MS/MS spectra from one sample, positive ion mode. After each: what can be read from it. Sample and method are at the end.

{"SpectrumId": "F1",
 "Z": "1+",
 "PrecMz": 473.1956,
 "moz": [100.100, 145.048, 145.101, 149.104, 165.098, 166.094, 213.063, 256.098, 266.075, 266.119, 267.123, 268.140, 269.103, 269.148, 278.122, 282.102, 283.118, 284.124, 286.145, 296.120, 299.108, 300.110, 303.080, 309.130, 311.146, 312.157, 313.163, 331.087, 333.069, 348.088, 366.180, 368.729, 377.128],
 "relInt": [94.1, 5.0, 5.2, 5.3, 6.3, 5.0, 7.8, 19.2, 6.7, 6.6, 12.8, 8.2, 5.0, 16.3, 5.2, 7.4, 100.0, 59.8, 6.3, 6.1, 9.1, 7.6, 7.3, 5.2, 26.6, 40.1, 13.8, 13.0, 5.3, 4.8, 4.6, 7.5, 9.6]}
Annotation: Ion C22H29N6O4S+, likely [M+H]+ of C22H28N6O4S; structure open. (p = 0.79). Eluted at 17.9 min.
Assigned peaks: 377.128 C17H21N4O4S+ (C5H8N2 lost) | 333.069 C19H13N2O2S+ (C3H16N4O2 lost) | 331.087 C17H17NO4S+• | 303.080 C15H15N2O3S+ (C7H14N4O lost) | 300.110 C14H14N5O3+ (C8H15NOS lost) | 299.108 C14H15N6S+ (C8H14O4 lost) | 269.148 C11H19N5O3+• | 268.140 C11H18N5O3+ | 266.075 C15H12N3S+ | 256.098 C10H16N4O2S+• | 165.098 C4H13N4O3+ | 149.104 C4H13N4O2+ | 145.101 C11H13+
Candidates for C22H28N6O4S [M+H]+, with the chance of each: CCCc1nc(C)c2c(=O)[nH]c(-c3cc(S(=O)(=O)N4C=CN(C)CC4)ccc3OCC)nn12 (in silico), p=11% | other, p=89%

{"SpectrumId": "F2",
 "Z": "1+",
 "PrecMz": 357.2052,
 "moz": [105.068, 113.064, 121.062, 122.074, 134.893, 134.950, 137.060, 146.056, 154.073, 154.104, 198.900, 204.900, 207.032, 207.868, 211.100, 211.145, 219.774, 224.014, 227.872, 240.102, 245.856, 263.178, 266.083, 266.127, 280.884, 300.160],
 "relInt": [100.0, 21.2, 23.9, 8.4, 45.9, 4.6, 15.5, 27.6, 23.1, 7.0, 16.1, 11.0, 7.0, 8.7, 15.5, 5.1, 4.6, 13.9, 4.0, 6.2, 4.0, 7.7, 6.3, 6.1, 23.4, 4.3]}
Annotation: Ion formula probably C22H29O4+. Another ion of the same compound would help confirm this. Some main peaks are unassigned, so the spectrum may be mixed. Eluted at 20.8 min.

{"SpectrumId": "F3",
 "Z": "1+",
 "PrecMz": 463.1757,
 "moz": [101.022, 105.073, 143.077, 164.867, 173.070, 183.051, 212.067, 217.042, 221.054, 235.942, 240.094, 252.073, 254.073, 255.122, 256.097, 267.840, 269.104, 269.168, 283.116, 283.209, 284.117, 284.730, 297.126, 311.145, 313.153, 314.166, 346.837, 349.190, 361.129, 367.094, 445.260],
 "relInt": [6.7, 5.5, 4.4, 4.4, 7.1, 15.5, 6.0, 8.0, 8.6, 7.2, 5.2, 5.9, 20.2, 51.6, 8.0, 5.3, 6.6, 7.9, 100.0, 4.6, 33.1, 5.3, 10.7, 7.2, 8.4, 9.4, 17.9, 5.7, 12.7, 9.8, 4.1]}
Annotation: Ion formula probably C20H27N6O5S+. This scan alone may not settle the call. (p = 0.63). Eluted at 21.3 min.
Assigned peaks: 297.126 C14H21N2O3S+ (C6H6N4O2 lost) | 283.116 C12H17N3O5+• | 255.122 C13H19O5+ | 252.073 C9H10N5O4+ | 212.067 C8H10N3O4+ | 183.051 C6H7N4O3+ | 173.070 C10H9N2O+ | 105.073 C5H13S+
Candidates for C20H26N6O5S [M+H]+, with the chance of each: CCCc1nc(C)c2c(=O)[nH]c(-c3cc(S(=O)(=O)NCCNC=O)ccc3OCC)nn12 (in silico), p=11% | other, p=89%

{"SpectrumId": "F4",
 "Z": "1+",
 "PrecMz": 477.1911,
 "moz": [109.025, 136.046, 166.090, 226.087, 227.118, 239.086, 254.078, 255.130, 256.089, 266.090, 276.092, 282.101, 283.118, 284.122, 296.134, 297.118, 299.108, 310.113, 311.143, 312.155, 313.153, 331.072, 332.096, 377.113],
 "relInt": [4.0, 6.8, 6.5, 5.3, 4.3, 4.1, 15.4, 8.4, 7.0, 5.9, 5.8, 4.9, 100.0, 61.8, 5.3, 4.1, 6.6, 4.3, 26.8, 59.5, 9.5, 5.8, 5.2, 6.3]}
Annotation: Ion formula probably C21H29N6O5S+. (p = 0.57). Eluted at 26.4 min.
Assigned peaks: 312.155 C14H22N3O5+ (C7H7N3S lost) | 311.143 C15H23N2O3S+ (C6H6N4O2 lost) | 310.113 C16H16N5S+ (C5H13NO5 lost) | 299.108 C14H15N6S+ (C7H14O5 lost) | 284.122 C16H18N3S+ (C5H11N3O5 lost) | 282.101 C11H16N5O2S+ (C10H13NO3 lost) | 276.092 C12H14N5OS+ | 254.078 C10H12N3O5+ | 166.090 C6H16NO2S+

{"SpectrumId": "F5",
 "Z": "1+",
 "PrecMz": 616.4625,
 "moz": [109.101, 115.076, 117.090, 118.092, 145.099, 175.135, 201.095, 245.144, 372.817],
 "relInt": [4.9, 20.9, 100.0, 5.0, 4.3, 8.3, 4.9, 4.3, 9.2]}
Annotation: Ion formula probably C30H66NO11+. Eluted at 34.2 min.

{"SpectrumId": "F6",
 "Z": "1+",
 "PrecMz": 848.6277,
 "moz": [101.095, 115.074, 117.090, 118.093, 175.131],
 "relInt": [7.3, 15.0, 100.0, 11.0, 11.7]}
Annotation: [M+NH4]+ of C42H86O15, probably CC(O)COC(C)COC(C)COC(C)COC(C)COC(C)COC(C)COC(C)COC(C)COC(C)COC(C)COC(C)COC(C)COC(C)CO. Class: Organooxygen compounds. (p = 0.75). Eluted at 35.2 min.
Assigned peaks: 117.090 C6H13O2+ | 101.095 C6H13O+
Candidates for C42H86O15 [M+NH4]+, with the chance of each: CC(O)COC(C)COC(C)COC(C)COC(C)COC(C)COC(C)COC(C)COC(C)COC(C)COC(C)COC(C)COC(C)COC(C)CO, p=75% | other, p=25%

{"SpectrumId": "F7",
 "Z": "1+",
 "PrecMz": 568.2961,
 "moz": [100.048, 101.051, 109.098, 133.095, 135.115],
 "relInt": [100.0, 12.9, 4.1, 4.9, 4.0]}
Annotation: Ion formula probably C25H46NO13+. This spectrum alone may not be enough to confirm it. Some main peaks are unassigned, so the spectrum may be mixed. Eluted at 37.0 min.

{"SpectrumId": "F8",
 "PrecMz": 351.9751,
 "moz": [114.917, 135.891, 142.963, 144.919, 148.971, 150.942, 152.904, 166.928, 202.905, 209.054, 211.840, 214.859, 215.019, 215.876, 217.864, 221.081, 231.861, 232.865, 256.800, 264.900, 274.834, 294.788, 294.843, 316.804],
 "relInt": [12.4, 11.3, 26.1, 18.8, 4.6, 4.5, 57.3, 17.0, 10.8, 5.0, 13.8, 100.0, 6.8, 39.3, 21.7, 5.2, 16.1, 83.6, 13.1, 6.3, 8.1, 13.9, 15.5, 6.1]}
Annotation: Reads as inorganic or metal-containing ion. (p = 0.65). Eluted at 38.8 min.

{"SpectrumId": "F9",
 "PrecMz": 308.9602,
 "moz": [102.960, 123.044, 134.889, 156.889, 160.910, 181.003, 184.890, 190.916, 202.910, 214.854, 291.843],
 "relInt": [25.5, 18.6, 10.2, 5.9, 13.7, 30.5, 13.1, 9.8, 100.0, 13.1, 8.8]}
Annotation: Reads as inorganic or metal-containing ion. (p = 0.65). Eluted at 39.9 min.

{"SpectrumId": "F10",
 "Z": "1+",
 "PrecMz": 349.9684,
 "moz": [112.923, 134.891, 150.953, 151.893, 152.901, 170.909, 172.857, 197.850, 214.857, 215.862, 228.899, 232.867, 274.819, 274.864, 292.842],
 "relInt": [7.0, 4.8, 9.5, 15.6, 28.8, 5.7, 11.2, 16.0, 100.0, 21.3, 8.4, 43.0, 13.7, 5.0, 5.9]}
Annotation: Reads as inorganic or metal-containing ion. (p = 0.65). Eluted at 40.9 min.

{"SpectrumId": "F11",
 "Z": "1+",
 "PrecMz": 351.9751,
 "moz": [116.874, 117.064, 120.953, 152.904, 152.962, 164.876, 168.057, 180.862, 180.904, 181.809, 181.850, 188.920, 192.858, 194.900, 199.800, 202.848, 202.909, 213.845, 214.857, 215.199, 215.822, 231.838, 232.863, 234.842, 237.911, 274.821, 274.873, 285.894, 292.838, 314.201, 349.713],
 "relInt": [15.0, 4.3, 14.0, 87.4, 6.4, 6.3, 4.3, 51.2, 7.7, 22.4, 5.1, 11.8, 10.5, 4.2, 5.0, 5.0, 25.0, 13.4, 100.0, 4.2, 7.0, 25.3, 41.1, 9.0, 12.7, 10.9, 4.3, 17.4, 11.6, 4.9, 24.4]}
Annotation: Reads as inorganic or metal-containing ion. (p = 0.65). Eluted at 41.4 min.

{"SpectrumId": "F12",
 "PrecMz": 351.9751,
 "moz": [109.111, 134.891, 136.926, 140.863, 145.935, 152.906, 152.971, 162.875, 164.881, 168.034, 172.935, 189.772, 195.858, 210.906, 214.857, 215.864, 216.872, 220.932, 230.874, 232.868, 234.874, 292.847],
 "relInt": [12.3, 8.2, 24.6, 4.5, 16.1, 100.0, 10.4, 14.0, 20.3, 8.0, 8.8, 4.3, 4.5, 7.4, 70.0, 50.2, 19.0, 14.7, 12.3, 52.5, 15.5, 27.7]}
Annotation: Reads as inorganic or metal-containing ion. (p = 0.65). Eluted at 42.8 min.

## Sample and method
Species: Homo sapiens
Instrument: 6530 QTOF
This injection: time: 30 min
Project: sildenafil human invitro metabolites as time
